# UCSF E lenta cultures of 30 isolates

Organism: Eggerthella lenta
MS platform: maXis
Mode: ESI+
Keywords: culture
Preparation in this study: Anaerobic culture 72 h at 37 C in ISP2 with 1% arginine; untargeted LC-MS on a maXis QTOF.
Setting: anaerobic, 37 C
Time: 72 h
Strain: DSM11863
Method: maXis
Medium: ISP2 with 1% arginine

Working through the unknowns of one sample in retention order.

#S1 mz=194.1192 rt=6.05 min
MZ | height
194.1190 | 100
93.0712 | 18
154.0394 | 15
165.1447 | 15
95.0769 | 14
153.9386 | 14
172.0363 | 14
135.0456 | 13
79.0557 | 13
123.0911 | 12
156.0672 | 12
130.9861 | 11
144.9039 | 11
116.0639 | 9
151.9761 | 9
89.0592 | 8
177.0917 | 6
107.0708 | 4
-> Best ion formula, uncertain: C11H16NO2+. This scan alone may not settle the call.

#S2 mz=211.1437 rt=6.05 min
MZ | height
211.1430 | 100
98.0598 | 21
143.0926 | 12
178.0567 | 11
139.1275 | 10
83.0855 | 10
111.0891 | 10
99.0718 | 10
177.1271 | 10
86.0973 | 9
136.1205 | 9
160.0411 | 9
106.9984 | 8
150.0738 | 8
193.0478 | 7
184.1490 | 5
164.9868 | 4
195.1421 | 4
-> Ion formula C11H19N2O2+; adduct and structure open. This scan alone may not settle the call.

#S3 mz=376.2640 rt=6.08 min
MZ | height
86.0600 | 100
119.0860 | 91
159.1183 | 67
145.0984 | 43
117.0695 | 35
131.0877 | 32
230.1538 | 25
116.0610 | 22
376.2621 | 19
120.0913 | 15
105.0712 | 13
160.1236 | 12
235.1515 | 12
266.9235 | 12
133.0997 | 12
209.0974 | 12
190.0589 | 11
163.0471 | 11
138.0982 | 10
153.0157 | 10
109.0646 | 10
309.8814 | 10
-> Ion formula C26H34NO+; adduct and structure open. This scan alone may not settle the call.

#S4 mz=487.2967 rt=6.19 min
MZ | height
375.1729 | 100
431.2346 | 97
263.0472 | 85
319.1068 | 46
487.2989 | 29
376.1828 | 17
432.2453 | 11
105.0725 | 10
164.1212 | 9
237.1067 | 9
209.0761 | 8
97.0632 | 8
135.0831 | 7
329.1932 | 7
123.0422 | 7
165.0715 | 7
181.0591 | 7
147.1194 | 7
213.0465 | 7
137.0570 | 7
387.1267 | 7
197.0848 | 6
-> Likely formula C29H43O4P ([M+H]+, ion C29H44O4P+). This scan alone may not settle the call. (p = 0.79).
Peaks:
- 487.2989: C29H44O4P+ precursor
- 432.2453: C25H37O4P+•
- 431.2346: C25H36O4P+ (loss of C4H8)
- 376.1828: C21H29O4P+•
- 375.1729: C21H28O4P+
- 263.0472: C13H12O4P+
Possible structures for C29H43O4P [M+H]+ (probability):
- CC(C)(C)c1cc2c(c(C(C)(C)C)c1)OP(=O)(O)Oc1c(cc(C(C)(C)C)cc1C(C)(C)C)C2: 0.32
- not listed: 0.68

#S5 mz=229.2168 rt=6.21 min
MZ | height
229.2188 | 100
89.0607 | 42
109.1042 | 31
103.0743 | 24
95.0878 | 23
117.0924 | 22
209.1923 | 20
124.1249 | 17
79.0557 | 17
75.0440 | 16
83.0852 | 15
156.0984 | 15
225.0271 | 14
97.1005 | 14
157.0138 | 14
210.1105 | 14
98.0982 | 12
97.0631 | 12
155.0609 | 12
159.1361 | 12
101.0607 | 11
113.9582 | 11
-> By mass alone: 101.0607 C5H9O2+, 97.1005 C7H13+, 89.0607 C4H9O2+, 83.0852 C6H11+, 75.0440 C3H7O2+. Often a marker: 89.0607 (polyethylene glycol unit); isomers are possible.

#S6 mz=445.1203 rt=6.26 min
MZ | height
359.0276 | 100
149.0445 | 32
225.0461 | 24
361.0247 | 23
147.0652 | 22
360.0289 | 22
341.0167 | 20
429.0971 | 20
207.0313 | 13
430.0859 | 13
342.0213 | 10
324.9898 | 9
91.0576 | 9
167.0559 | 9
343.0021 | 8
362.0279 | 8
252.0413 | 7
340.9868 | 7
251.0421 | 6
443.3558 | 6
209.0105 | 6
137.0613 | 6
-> Best ion formula, uncertain: C23H20F3N2O2S+. Another ion of the same compound would help confirm this.

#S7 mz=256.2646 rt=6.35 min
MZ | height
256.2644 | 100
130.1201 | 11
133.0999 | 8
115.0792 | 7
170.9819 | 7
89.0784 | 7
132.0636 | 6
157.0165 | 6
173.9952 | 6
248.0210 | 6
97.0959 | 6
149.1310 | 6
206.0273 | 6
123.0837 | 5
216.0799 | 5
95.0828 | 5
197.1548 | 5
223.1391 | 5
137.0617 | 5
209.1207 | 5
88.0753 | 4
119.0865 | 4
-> Best ion formula, uncertain: C16H34NO+. This scan alone may not settle the call.

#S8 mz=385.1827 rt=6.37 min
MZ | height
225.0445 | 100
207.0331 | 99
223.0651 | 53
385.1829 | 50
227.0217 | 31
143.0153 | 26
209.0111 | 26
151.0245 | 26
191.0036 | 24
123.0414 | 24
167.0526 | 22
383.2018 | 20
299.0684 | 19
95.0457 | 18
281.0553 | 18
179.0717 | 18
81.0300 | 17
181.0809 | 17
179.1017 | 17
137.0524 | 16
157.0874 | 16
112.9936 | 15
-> Reads as siloxane background ion. This scan alone may not settle the call. (p = 0.93)

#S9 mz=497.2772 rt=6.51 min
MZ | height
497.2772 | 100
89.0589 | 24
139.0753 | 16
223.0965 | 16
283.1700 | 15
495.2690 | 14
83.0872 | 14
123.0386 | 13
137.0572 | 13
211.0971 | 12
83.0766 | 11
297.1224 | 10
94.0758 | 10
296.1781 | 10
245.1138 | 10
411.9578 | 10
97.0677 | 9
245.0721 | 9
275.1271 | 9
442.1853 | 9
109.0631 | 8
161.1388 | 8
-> Best ion formula, uncertain: C28H43NaO4P+. Another ion of the same compound would help confirm this.

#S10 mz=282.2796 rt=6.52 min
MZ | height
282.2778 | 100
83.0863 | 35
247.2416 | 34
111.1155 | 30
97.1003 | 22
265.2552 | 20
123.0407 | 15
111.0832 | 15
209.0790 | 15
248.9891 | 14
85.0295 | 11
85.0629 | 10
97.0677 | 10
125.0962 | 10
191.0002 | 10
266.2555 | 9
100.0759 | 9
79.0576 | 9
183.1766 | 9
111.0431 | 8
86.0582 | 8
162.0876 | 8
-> Ion formula C18H36NO+; adduct and structure open.

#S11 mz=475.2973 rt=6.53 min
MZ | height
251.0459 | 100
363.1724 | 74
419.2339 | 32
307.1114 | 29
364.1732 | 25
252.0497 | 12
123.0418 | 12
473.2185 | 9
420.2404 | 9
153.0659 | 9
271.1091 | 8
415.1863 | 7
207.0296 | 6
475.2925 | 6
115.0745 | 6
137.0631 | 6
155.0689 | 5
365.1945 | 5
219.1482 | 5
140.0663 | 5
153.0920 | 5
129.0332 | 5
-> Best ion formula, uncertain: C28H44O4P+. Class: Organic phosphoric acids and derivatives. (p = 0.81).
Peaks:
- 475.2925: C28H44O4P+ precursor
- 419.2339: C24H36O4P+ (loss of C4H8)
- 363.1724: C20H28O4P+
- 307.1114: C16H20O4P+
- 271.1091: C13H20O4P+
- 251.0459: C12H12O4P+
- 129.0332: C9H5O+
Possible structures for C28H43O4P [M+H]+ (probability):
- CC(C)(C)CC(C)(C)c1ccc(OP(=O)(O)Oc2ccc(C(C)(C)CC(C)(C)C)cc2)cc1: 0.15
- bis(4-tert-butylphenyl) 2-ethylhexyl phosphate, CCCCC(CC)COP(=O)(Oc1ccc(C(C)(C)C)cc1)Oc1ccc(C(C)(C)C)cc1: 0.05
- bis(2,4-ditert-butylphenyl) hydrogen phosphate, CC(C)(C)c1ccc(OP(=O)(O)Oc2ccc(C(C)(C)C)cc2C(C)(C)C)c(C(C)(C)C)c1: 0.05
- not listed: 0.75

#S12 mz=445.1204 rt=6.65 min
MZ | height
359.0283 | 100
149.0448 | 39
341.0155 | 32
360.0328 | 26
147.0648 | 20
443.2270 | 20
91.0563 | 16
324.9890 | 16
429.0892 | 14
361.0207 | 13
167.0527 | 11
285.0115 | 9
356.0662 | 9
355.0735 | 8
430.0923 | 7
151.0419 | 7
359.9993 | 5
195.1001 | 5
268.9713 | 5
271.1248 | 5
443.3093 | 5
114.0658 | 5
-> Best ion formula, uncertain: C20H26KN2O5S+. This scan alone may not settle the call. Some main peaks are unassigned, so the spectrum may be mixed.

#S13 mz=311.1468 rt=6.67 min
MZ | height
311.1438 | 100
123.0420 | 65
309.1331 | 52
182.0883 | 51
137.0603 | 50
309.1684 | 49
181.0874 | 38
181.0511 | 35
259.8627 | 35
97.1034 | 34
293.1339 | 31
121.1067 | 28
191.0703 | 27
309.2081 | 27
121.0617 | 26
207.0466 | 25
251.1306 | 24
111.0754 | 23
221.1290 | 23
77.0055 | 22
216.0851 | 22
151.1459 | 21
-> Not annotated.

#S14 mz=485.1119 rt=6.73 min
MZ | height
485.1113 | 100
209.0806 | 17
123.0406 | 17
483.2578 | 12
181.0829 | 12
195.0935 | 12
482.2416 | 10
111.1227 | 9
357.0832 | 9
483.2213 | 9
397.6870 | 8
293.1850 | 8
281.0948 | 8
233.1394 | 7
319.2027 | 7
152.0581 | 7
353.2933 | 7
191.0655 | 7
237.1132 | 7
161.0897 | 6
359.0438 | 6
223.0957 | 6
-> Best ion formula, uncertain: C23H21F3N2NaO3S+. Another ion of the same compound would help confirm this. (p = 0.78).
Peaks:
- 485.1113: C23H21F3N2NaO3S+ precursor
- 161.0897: C7H11F2N2+
- 152.0581: C7H8N2O2+•

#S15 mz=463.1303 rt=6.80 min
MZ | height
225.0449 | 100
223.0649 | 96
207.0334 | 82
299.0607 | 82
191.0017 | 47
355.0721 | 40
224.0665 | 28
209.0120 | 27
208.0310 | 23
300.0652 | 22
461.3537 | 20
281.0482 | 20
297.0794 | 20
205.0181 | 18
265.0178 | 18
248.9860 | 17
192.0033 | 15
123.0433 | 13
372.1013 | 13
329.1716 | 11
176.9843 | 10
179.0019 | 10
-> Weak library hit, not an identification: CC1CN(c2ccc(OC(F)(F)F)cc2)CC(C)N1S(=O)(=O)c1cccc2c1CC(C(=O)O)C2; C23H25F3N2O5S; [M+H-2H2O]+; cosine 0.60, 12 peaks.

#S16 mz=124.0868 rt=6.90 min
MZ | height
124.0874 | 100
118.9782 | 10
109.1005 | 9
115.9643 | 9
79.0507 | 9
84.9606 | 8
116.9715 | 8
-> Best ion formula, uncertain: C6H10N3+. This scan alone may not settle the call.

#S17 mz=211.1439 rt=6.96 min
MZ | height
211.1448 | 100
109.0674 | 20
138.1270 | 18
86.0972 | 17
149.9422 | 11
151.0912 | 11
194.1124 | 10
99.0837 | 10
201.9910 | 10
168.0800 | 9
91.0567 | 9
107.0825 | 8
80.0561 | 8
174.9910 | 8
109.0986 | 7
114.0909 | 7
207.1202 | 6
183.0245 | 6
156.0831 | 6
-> Ion formula C11H19N2O2+; adduct and structure open. This scan alone may not settle the call.

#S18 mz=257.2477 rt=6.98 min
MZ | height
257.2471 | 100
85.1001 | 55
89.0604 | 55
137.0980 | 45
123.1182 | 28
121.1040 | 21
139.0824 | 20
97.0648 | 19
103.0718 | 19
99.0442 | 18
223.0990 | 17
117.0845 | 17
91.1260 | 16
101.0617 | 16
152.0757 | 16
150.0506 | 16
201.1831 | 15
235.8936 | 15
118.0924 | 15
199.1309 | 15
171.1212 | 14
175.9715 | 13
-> Best ion formula, uncertain: C16H33O2+. Some main peaks are unassigned, so the spectrum may be mixed.

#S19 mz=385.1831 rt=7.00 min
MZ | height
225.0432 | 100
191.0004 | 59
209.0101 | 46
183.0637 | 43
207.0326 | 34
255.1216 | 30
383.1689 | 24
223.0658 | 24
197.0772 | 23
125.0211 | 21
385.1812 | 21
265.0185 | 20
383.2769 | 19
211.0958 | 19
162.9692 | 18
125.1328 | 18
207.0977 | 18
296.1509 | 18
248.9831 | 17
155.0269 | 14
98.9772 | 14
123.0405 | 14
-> Reads as siloxane background ion. This scan alone may not settle the call. (p = 0.93)

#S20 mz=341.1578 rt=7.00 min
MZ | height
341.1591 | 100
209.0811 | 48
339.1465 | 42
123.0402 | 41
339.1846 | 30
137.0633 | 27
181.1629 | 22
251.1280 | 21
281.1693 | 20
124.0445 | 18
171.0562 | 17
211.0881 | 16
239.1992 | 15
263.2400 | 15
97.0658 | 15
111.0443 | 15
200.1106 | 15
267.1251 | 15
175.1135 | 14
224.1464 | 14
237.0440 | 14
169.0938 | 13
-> Best ion formula, uncertain: C15H26NaO7+. This spectrum alone may not be enough to confirm it. Some main peaks are unassigned, so the spectrum may be mixed.

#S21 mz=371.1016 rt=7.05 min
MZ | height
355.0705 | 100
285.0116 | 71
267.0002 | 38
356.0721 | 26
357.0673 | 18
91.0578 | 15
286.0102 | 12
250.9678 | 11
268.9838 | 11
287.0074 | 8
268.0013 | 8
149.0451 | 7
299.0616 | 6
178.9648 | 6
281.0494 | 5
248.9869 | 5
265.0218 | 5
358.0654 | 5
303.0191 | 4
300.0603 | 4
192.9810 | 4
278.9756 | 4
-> Reads as siloxane background ion. (p = 0.95)

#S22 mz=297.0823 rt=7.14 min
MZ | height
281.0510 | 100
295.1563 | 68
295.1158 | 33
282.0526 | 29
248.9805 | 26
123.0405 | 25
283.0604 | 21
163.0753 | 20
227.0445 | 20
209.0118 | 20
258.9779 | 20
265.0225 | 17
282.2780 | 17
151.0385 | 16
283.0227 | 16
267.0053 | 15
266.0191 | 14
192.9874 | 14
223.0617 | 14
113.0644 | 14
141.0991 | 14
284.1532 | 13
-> Best ion formula, uncertain: C12H13F3N2NaO2+. This scan alone may not settle the call. Some main peaks are unassigned, so the spectrum may be mixed.
